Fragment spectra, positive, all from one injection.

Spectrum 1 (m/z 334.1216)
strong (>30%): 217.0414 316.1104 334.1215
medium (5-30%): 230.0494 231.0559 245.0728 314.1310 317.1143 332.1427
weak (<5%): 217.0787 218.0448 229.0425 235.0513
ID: Precursor loses H2O to 316.1104. Candidate ion formulas, none certain: C17H21NO4P+ 0.49. tR 242 s.

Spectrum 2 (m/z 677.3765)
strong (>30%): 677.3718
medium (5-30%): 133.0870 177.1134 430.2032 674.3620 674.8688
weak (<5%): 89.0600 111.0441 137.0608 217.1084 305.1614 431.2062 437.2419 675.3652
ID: Low-mass fragments fit 111.0441 C6H7O2+, 89.0600 C4H9O2+. tR 268 s.

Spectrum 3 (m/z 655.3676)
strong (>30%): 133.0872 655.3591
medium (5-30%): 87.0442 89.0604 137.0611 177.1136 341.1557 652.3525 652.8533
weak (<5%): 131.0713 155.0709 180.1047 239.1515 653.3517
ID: Low-mass fragments fit 87.0442 C4H7O2+. tR 266 s.

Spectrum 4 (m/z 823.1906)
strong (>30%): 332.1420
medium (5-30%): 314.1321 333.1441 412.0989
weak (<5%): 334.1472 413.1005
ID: Tentative composition C34H37F2N6O12S2+. tR 236 s.
Candidates for C17H18FN3O6S [2M+H]+, with the chance of each: 0.30 sulfociprofloxacin, O=C(O)c1cn(C2CC2)c2cc(N3CCN(S(=O)(=O)O)CC3)c(F)cc2c1=O | 0.70 none of these

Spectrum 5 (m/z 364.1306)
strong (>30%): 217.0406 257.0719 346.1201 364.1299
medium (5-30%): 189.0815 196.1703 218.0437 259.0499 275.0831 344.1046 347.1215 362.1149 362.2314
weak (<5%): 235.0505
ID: C17H19FN3O5+; most likely C17H18FN3O5 as [M+H]+. No structure assigned. tR 223 s.
Fragment ions: 189.0815 = C11H10FN2+ | 217.0406 = C11H6FN2O2+ | 257.0719 = C14H10FN2O2+ | 259.0499 = C13H8FN2O3+ | 275.0831 = C14H12FN2O3+ loss of C3H7NO2 | 346.1201 = C17H17FN3O4+ loss of H2O | 364.1299 = C17H19FN3O5+ precursor

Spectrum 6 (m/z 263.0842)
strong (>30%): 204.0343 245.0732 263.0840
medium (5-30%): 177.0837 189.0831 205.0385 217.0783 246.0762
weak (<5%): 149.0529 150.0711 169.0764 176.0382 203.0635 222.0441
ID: Precursor loses H2O to 245.0732, CH2O2 to 217.0783, C3H2O3 to 177.0837. Candidate ion formulas, none certain: C13H15N2O2S+ 0.44. tR 246 s.

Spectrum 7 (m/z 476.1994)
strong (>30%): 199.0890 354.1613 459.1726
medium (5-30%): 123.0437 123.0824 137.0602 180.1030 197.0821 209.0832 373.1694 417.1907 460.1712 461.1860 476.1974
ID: Precursor loses NH3 to 459.1726. Candidate ion formulas, none certain: C24H28F2N3O5+ 0.17. tR 263 s.

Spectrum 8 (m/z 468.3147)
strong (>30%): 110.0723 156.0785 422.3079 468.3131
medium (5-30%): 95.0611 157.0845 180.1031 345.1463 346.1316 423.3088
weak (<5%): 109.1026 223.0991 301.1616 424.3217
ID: Precursor loses CH2O2 to 422.3079. tR 274 s.

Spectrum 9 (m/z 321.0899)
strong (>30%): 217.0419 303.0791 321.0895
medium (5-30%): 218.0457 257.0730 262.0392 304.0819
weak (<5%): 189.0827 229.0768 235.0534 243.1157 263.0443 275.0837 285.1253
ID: Precursor loses H2O to 303.0791, CH2O2 + H2O to 257.0730. Candidate ion formulas, none certain: C15H17N2O4S+ 0.61. Top candidate: [M+H]+ of C15H16N2O4S. Under C15H17N2O4S+: main product ions: 303.0791 C15H15N2O3S+, 275.0837 C14H15N2O2S+, 257.0730 C14H13N2OS+, 217.0419 C11H9N2OS+. tR 243 s.

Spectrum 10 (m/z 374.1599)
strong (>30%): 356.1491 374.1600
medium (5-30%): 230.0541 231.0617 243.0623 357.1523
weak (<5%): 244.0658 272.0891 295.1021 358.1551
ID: Tentative composition C20H24NO6+. tR 280 s.
Fragment ions: 356.1491 = C20H22NO5+ loss of H2O | 374.1600 = C20H24NO6+ precursor

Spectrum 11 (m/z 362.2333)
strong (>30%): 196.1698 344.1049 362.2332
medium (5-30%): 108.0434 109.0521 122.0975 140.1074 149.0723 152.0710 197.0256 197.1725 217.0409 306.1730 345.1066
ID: Tentative composition C21H32NO4+. tR 231 s.

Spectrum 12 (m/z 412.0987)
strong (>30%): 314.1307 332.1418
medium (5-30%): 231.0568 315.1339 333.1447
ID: Composition C17H19FN3O6S+; not identified further. tR 235 s.

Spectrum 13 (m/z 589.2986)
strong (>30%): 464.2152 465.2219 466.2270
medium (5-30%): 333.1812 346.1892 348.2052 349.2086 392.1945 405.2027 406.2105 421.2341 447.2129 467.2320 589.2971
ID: C33H41N4O6+; most likely C33H40N4O6 as [M+H]+. No structure assigned. Class: Tetrapyrroles and derivatives. tR 308 s.
Fragment ions: 333.1812 = C18H25N2O4+ | 346.1892 = C22H24N3O+ | 348.2052 = C22H26N3O+ | 392.1945 = C23H26N3O3+ | 405.2027 = C21H29N2O6+ | 406.2105 = C24H28N3O3+ | 421.2341 = C22H33N2O6+ | 464.2152 = C26H30N3O5+ | 589.2971 = C33H41N4O6+ precursor
Candidates for C33H40N4O6 [M+H]+, with the chance of each: 0.13 CC=C1C(=CC2=NC(=Cc3[nH]c(CC4NC(=O)C(CC)=C4C)c(C)c3CCC(=O)O)C(CCC(=O)O)=C2C)NC(=O)C1C (in silico) | 0.87 none of these

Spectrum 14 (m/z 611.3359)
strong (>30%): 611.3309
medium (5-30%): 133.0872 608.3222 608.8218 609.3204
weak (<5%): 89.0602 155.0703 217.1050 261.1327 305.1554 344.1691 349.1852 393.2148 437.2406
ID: Low-mass fragments fit 155.0703 C8H11O3+, 89.0602 C4H9O2+. tR 260 s.

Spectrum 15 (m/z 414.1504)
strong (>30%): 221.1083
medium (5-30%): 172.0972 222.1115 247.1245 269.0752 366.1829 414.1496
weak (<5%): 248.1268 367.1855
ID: C21H24N3O4S+; most likely C21H23N3O4S as [M+H]+. No structure assigned. tR 241 s.

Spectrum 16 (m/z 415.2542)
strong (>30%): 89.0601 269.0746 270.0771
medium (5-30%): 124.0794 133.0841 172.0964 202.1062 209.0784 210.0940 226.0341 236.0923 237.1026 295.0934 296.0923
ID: Tentative composition C18H39O10+. Some main peaks are unassigned, so the spectrum may be mixed. tR 211 s.

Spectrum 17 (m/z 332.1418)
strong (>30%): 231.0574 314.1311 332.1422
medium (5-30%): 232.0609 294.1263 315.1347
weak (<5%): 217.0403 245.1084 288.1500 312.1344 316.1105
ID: Precursor loses H2O to 314.1311. Candidate ion formulas, none certain: C18H23NO3P+ 0.52; C19H23ClNO2+ 0.48. Top candidate: [M+H]+ of C18H22NO3P. tR 238 s.

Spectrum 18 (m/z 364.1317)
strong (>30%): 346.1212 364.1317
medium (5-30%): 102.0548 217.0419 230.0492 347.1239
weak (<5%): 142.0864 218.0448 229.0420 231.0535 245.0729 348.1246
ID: Precursor loses H2O to 346.1212. Low-mass fragments fit 102.0548 C4H8NO2+. Candidate ion formulas, none certain: C19H23ClNO4+ 0.09. tR 238 s.

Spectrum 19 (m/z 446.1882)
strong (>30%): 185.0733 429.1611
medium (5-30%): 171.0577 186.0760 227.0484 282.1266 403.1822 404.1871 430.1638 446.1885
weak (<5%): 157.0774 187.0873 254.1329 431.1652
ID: Precursor loses NH3 to 429.1611, HNCO to 403.1822. Candidate ion formulas, none certain: C23H26F2N3O4+ 0.17. tR 266 s.

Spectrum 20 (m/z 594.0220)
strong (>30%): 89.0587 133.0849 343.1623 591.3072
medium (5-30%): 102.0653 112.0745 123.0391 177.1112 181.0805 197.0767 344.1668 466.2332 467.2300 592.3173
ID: Low-mass fragments fit 102.0653 C3H8N3O+. tR 300 s.

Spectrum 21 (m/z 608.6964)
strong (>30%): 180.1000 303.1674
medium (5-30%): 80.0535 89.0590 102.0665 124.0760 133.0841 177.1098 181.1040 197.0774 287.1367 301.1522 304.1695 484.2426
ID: Low-mass fragments fit 124.0760 C7H10NO+, 89.0590 C4H9O2+. tR 300 s.

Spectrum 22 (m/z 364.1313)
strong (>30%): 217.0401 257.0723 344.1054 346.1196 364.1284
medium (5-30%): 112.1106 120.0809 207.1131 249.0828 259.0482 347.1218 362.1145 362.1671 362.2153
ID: Tentative composition C19H23ClNO4+. tR 226 s.
Fragment ions: 120.0809 = C8H10N+ | 217.0401 = C13H10ClO+ | 257.0723 = C16H14ClO+ | 346.1196 = C19H21ClNO3+ loss of H2O | 364.1284 = C19H23ClNO4+ precursor

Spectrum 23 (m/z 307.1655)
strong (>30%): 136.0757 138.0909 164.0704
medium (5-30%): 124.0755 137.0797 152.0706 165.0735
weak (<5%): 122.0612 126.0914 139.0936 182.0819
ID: Composition C16H23N2O4+; not identified further. This scan alone may not settle the call. tR 230 s.
Fragment ions: 124.0755 = C7H10NO+ | 136.0757 = C8H10NO+ | 138.0909 = C8H12NO+ | 152.0706 = C8H10NO2+ | 164.0704 = C9H10NO2+

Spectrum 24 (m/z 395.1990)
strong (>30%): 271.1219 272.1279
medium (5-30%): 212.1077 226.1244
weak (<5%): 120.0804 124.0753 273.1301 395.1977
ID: Tentative composition C23H27N2O4+. This scan alone may not settle the call. tR 246 s.

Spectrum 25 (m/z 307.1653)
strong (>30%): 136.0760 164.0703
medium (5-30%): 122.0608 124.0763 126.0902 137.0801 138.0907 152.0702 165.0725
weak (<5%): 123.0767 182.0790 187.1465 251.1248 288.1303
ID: Composition C16H23N2O4+; not identified further. This scan alone may not settle the call. tR 232 s.
Fragment ions: 122.0608 = C7H8NO+ | 124.0763 = C7H10NO+ | 126.0902 = C7H12NO+ | 136.0760 = C8H10NO+ | 138.0907 = C8H12NO+ | 152.0702 = C8H10NO2+ | 164.0703 = C9H10NO2+

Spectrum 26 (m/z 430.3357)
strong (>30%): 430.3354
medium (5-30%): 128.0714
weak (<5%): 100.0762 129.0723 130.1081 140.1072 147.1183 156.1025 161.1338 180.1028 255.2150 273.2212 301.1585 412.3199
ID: Low-mass fragments fit 140.1072 C8H14NO+, 100.0762 C5H10NO+. tR 285 s.

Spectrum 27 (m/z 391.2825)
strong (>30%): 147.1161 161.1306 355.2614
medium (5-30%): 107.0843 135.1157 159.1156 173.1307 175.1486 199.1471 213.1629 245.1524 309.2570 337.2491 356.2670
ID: Composition C24H39O4+; not identified further. Class: Steroids and steroid derivatives. This scan alone may not settle the call. tR 311 s.
Fragment ions: 107.0843 = C8H11+ | 135.1157 = C10H15+ | 147.1161 = C11H15+ | 159.1156 = C12H15+ | 175.1486 = C13H19+ | 199.1471 = C15H19+ | 213.1629 = C16H21+ | 245.1524 = C16H21O2+ | 309.2570 = C23H33+ loss of CH6O4 | 355.2614 = C24H35O2+ loss of 2 H2O
Candidates, with the chance of each: 0.08 3alpha,12beta-Dihydroxy-5beta-chol-9(11)-en-24-oic Acid, CC(CCC(=O)O)C1CCC2C3CCC4CC(O)CCC4(C)C3=CC(O)C12C as [M+H]+ | 0.03 3alpha,11beta,12beta-Trihydroxy-5beta-cholan-24-oic Acid, CC(CCC(=O)O)C1CCC2C3CCC4CC(O)CCC4(C)C3C(O)C(O)C12C as [M+H-H2O]+ | 0.03 3a,4b,12a-Trihydroxy-5b-cholanoic acid, CC(CCC(=O)O)C1CCC2C3CCC4C(O)C(O)CCC4(C)C3CC(O)C12C as [M+H-H2O]+ | 0.86 none of these

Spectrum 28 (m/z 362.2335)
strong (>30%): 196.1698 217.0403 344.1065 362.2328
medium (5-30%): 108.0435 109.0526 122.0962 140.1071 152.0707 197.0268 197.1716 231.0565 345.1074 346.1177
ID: Tentative composition C21H32NO4+. tR 232 s.

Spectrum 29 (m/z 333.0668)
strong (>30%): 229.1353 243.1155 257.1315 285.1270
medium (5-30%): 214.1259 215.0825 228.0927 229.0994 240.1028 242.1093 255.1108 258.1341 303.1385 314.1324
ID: Likely metal adduct ion. tR 263 s.

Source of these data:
Organism listed for the study: Homo sapiens
Instrument: maXis
Preparation in this study: Ethanol extraction of food, fecal and plasma samples; C18 reversed-phase UHPLC, positive polarity, Bruker maXis Impact qTOF LC-MS/MS.
Extract: ethanol
Method: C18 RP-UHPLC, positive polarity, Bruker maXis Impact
Study: CIAO C18-LC-MS/MS Positive Polarity
